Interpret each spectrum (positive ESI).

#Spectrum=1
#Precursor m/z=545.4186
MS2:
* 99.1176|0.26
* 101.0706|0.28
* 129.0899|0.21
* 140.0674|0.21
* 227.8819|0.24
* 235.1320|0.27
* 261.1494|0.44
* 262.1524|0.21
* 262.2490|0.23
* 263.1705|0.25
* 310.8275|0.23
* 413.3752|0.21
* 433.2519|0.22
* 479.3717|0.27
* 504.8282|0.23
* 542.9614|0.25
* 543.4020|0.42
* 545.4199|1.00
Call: Losses from the precursor: C5H8O4 to 413.3752. Low-mass fragments fit 101.0706 C4H9N2O+, 99.1176 C7H15+. No confident formula. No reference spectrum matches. Retention time: 564 s.

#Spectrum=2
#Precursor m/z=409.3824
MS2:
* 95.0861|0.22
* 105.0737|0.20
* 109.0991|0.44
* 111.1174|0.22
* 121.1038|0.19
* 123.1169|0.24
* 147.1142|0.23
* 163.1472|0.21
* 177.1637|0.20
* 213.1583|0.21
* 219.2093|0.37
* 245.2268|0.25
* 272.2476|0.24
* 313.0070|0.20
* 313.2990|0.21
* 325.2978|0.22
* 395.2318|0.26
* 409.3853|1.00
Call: Ion formula probably C30H49+. Much of the strong signal is not assigned to this ion. Retention time: 577 s.

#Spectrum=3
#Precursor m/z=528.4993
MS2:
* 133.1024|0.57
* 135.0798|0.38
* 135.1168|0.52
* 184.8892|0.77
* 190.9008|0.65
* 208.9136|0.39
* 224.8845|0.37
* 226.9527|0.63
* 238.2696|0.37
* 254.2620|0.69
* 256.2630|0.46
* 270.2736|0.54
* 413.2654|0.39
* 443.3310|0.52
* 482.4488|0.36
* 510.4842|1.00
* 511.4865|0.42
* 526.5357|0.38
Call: Ion formula probably C32H66NO4+. Much of the strong signal is not assigned to this ion. Retention time: 582 s.

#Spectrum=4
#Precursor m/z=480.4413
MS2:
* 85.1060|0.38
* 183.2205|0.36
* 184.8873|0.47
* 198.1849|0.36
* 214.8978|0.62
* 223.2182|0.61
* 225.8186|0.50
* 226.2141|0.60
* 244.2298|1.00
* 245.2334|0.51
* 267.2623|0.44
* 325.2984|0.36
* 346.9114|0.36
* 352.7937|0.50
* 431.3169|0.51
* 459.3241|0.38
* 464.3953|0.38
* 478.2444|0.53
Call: Ion formula probably C30H58NO3+. Much of the strong signal is not assigned to this ion. Retention time: 583 s.

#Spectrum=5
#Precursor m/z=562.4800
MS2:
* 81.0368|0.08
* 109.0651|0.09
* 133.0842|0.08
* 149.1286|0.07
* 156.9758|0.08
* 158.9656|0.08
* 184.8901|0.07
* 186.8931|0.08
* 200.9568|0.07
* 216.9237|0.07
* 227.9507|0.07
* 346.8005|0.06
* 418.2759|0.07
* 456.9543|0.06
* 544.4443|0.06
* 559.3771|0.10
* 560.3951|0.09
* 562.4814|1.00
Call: Ion formula probably C33H65NNaO4+. Another ion of the same compound would help confirm this. Retention time: 585 s.

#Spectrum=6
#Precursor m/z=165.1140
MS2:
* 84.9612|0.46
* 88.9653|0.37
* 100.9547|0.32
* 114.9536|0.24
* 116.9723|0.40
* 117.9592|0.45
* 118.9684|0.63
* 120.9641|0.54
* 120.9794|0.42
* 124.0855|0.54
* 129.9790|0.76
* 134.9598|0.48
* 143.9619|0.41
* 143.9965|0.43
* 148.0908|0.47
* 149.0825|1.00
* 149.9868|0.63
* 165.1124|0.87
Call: Ion formula probably C8H13N4+. A better scan would help confirm this. Much of the strong signal is not assigned to this ion. Retention time: 597 s.

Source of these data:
Source given for the study: Homo sapiens
MS platform: maXis
Study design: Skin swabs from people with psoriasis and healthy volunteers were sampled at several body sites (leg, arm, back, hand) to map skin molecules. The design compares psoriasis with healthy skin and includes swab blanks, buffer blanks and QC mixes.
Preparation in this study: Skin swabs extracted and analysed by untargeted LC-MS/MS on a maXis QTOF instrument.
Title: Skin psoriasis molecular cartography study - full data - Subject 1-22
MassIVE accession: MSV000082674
